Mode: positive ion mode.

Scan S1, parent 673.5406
strong (20-100%): [357.278 [C24H37O2+], 358.283]
weak (0-20%): [281.249, 299.258 [C18H35O3+], 215.181, 275.201 [C18H27O2+], 339.270, 263.236 [C18H31O+], 357.223, 147.117 [C11H15+], 375.288 [C24H39O3+], 161.127, 671.485, 149.133 [C11H17+], 355.267, 175.145, 221.156, 207.133]
Tentatively CCCCCCCCC=CCCCCCCCC(=O)OC1CCC2(C)C(C1)CC(O)C1C2CC(O)C2(C)C(C(C)CCC(=O)O)CCC12 or a related isomer (C42H72O6, [M+H]+). This scan alone may not settle the call. (p = 0.69). It comes off at 12.1 min.

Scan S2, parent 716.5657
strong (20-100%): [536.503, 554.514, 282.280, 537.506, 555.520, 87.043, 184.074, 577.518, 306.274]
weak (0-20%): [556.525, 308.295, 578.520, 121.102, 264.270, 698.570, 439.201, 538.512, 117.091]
Mass differences fit C6H10O5 to 554.514, C6H12O6 to 536.503. Small ions: 117.091 C6H13O2+, 87.043 C4H7O2+. Formula: undetermined. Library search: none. It comes off at 12.2 min.

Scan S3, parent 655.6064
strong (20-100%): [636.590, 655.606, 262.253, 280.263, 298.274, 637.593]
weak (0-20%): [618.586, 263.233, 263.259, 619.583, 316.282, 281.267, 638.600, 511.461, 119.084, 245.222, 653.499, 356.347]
Tentatively the lipid Cer 40:1;O4 (C40H79NO5, [M+H]+). What was isolated is the M+1 isotope of that ion. (p = 0.51). It comes off at 12.3 min.

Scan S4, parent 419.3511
strong (20-100%): [153.055 [C8H9O3+], 419.352 [C27H47O3+ precursor]]
weak (0-20%): [154.058, 125.058, 141.054, 167.069, 155.058, 175.152, 417.298, 85.029, 85.099, 384.770, 200.025, 202.100, 291.199, 279.196, 364.919, 373.781]
Tentative composition C27H47O3+. This ion alone may not settle the call. (p = 0.79). It comes off at 12.5 min.

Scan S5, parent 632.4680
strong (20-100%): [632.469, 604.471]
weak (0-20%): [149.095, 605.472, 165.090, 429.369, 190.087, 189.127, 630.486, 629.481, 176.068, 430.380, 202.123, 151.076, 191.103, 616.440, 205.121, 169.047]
Mass differences fit CO to 604.471. Formula: undetermined. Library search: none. It comes off at 13.1 min.

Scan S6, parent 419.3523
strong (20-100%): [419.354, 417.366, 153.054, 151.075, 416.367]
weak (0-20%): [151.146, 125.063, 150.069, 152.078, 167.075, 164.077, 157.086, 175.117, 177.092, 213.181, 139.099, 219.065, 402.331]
Small ions: 157.086 C8H13O3+, 153.054 C8H9O3+. Formula: undetermined. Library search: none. It comes off at 13.2 min.

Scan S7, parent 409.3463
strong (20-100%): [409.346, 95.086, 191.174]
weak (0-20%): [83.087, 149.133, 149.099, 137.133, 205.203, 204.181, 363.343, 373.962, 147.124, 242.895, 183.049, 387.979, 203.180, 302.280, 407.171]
Small ions: 149.133 C11H17+, 147.124 C5H15N4O+, 137.133 C10H17+. Formula: undetermined. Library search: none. It comes off at 13.2 min.

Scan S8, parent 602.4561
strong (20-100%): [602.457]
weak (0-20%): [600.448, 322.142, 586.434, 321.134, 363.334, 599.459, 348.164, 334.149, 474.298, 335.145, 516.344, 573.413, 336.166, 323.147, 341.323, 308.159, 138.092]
Small ions: 138.092 C8H12NO+. Formula: undetermined. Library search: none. It comes off at 13.2 min.

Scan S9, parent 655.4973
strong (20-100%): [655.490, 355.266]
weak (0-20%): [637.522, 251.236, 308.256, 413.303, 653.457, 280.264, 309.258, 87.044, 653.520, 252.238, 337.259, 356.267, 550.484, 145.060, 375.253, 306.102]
Small ions: 145.060 C5H9N2O3+, 87.044 C4H7O2+. Formula: undetermined. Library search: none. It comes off at 13.3 min.

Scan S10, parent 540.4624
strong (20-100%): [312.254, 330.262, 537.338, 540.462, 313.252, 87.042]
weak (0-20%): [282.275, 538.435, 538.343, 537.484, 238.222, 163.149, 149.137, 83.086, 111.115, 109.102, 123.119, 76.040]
Small ions: 76.040 C2H6NO2+. Formula: undetermined. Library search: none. It comes off at 13.3 min.

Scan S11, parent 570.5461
strong (20-100%): [570.546 [C35H72NO4+ precursor], 552.535 [C35H70NO3+ (loss of H2O)], 284.296]
weak (0-20%): [553.539, 266.284 [C18H36N+], 534.523 [C35H68NO2+ (loss of 2 H2O)], 285.298, 302.298, 268.263 [C17H34NO+], 516.512 [C35H66NO+ (loss of 3 H2O)], 95.085 [C7H11+], 535.524, 254.284 [C17H36N+], 298.307, 251.234, 269.272, 267.290, 567.566]
Tentatively the lipid Cer 35:0;O3 (C35H71NO4, [M+H]+). (p = 0.51). It comes off at 13.5 min.

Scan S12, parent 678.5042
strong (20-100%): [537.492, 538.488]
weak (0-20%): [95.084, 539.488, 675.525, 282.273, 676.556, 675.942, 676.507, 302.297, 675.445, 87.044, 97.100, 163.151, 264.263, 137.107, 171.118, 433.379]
Tentative composition C36H73NO8P+. It comes off at 13.6 min.

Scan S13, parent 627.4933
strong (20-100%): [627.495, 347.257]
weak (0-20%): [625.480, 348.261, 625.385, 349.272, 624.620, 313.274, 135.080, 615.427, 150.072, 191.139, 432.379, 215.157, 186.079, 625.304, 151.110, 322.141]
Small ions: 135.080 C9H11O+. Formula: undetermined. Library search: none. It comes off at 13.7 min.

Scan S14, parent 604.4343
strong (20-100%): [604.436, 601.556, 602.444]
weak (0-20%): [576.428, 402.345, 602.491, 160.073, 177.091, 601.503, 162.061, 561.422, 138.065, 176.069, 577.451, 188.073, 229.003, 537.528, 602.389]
Small ions: 138.065 C6H8N3O+. Formula: undetermined. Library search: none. It comes off at 14.4 min.

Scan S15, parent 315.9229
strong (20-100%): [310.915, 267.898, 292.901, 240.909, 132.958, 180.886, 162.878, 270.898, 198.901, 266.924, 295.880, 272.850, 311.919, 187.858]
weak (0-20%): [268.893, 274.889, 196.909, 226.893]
Reads as inorganic or metal-containing ion. (p = 0.65). It comes off at 15.0 min.

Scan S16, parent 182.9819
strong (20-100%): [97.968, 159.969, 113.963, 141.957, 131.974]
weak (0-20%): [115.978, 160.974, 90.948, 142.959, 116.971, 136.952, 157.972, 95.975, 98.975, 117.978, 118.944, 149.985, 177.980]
Reads as inorganic or metal-containing ion. (p = 0.80). It comes off at 15.0 min.

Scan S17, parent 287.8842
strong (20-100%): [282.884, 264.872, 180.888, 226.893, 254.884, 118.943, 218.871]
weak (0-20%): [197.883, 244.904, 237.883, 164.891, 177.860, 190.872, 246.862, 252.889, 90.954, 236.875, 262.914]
Reads as inorganic or metal-containing ion. (p = 0.65). It comes off at 15.0 min.

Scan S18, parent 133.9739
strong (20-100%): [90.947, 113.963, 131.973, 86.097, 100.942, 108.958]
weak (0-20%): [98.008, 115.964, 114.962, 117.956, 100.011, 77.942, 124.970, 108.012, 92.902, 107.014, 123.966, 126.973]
Reads as inorganic or metal-containing ion. (p = 0.80). It comes off at 15.0 min.

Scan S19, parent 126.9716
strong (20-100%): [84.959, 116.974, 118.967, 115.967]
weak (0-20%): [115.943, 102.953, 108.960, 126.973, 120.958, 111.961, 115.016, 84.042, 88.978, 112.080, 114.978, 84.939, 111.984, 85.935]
Reads as inorganic or metal-containing ion. (p = 0.65). It comes off at 15.0 min.

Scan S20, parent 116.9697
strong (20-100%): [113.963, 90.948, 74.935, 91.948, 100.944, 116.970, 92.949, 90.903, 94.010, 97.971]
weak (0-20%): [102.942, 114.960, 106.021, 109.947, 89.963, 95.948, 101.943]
Reads as inorganic or metal-containing ion. (p = 0.65). It comes off at 15.0 min.

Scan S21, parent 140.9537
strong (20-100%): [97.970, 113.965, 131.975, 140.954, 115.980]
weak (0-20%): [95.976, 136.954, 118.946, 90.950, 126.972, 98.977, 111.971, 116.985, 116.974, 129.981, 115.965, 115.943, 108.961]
Reads as inorganic or metal-containing ion. (p = 0.80). It comes off at 15.0 min.

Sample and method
Organism: Mus musculus
Acquired on: maXis
Preparation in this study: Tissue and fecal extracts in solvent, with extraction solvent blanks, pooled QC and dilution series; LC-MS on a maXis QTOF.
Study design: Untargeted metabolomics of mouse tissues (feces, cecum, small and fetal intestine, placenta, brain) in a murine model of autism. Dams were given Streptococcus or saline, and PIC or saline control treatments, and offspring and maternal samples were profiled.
Title: CalTech murine model autism study
Keywords: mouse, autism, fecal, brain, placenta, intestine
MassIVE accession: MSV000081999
